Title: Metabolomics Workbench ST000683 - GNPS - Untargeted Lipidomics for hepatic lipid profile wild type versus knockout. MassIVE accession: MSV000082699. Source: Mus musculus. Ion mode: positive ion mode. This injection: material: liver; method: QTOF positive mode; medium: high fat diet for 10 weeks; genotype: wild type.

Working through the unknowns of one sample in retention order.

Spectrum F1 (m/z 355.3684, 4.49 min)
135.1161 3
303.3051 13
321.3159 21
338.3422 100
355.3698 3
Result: Ion formula probably C22H47N2O+. Confidence 0.81.
Fragment ions: 338.3422 C22H44NO+; 355.3698 C22H47N2O+ precursor

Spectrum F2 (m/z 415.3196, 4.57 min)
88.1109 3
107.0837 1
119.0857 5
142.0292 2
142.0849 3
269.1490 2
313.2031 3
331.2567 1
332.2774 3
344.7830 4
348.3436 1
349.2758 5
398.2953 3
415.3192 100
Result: Neutral losses: NH3 to 398.2953. By mass alone: 119.0857 C9H11+.

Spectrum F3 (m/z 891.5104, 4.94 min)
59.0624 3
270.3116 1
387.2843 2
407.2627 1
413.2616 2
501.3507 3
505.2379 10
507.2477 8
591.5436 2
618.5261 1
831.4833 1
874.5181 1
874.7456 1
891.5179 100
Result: Ion formula probably C50H77NaO10P+. Confidence 0.54.
Fragment ions: 505.2379 C27H38O7P+; 874.5181 C50H76NaO9P+•; 891.5179 C50H77NaO10P+ precursor

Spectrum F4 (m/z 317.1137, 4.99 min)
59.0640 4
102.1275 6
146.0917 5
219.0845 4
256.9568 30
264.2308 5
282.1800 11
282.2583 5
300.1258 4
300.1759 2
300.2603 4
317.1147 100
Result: By mass alone: 146.0917 C5H12N3O2+, 102.1275 C6H16N+.

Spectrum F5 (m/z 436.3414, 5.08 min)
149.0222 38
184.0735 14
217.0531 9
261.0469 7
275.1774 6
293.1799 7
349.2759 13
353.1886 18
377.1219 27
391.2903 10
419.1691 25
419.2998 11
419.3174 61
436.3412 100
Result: Ion formula probably C26H46NO4+.

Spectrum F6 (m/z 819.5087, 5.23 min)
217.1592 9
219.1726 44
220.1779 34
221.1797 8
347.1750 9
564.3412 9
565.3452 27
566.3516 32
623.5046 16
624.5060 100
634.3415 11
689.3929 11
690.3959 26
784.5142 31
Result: Ion formula probably C44H77NaO10P+.
Fragment ions: 217.1592 C15H21O+; 219.1726 C13H24NaO+; 565.3452 C26H55NaO9P+

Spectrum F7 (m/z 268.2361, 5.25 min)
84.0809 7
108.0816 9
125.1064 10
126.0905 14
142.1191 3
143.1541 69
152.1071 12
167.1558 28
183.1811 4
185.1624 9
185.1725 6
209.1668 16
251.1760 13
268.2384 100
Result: By mass alone: 143.1541 C8H19N2+.

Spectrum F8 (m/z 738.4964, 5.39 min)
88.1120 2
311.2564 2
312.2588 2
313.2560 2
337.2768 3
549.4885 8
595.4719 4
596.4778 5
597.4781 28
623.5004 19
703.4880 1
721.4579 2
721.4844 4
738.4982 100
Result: Neutral losses: C2H8NO4P to 597.4781. By mass alone: 88.1120 C5H14N+.

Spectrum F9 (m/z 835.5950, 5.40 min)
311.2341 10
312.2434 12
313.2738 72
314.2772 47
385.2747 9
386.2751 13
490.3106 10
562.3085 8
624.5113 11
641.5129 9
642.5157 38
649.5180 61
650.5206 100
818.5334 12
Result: Tentatively the lipid PE 42:7 (C47H80NO8P, [M+NH4]+). Confidence 0.59.
Fragment ions: 313.2738 C19H37O3+; 490.3106 C28H45NO4P+

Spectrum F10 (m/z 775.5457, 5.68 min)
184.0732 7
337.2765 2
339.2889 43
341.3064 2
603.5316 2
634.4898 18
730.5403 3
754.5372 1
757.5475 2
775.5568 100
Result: Ion formula probably C42H80O10P+.
Fragment ions: 184.0732 C9H12O4+•; 337.2765 C21H37O3+; 339.2889 C21H39O3+; 341.3064 C21H41O3+; 603.5316 C39H71O4+; 775.5568 C42H80O10P+ precursor

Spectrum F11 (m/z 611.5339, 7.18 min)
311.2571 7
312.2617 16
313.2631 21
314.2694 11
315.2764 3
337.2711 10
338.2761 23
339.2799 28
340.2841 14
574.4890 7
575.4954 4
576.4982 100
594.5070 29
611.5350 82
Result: Neutral losses: NH3 to 594.5070, H2O + NH3 to 576.4982.

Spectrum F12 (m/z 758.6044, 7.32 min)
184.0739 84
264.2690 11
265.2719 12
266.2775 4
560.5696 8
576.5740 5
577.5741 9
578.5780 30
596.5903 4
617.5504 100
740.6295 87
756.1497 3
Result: Ion formula probably C43H85NO7P+. The call may need more than this one scan. Confidence 0.69.
Fragment ions: 184.0739 C5H15NO4P+; 264.2690 C18H34N+; 576.5740 C38H74NO2+; 577.5741 C42H73+; 617.5504 C40H73O4+

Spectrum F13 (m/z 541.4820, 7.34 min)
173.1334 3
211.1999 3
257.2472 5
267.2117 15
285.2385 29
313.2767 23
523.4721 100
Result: Ion C33H65O5+, likely [M+H]+ of C33H64O5; structure open. Class: Glycerolipids. Confidence 0.97.
Fragment ions: 257.2472 C16H33O2+; 267.2117 C20H27+; 523.4721 C33H63O4+

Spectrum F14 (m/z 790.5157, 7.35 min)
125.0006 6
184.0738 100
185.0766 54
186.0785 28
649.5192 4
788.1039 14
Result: Likely the lipid PE O-38:5 (C43H78NO7P, [M+K]+). This ion alone may not settle the call. Confidence 0.76.

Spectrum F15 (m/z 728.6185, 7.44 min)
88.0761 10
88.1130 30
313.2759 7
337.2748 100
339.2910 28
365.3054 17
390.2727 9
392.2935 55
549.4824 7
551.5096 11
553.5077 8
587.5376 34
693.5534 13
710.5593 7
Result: Ion formula probably C46H82NO5+. Confidence 0.52.
Fragment ions: 88.0761 C4H10NO+; 88.1130 C5H14N+; 313.2759 C19H37O3+; 337.2748 C21H37O3+; 339.2910 C21H39O3+; 365.3054 C23H41O3+; 392.2935 C27H38NO+; 551.5096 C38H65NO+•; 587.5376 C39H71O3+
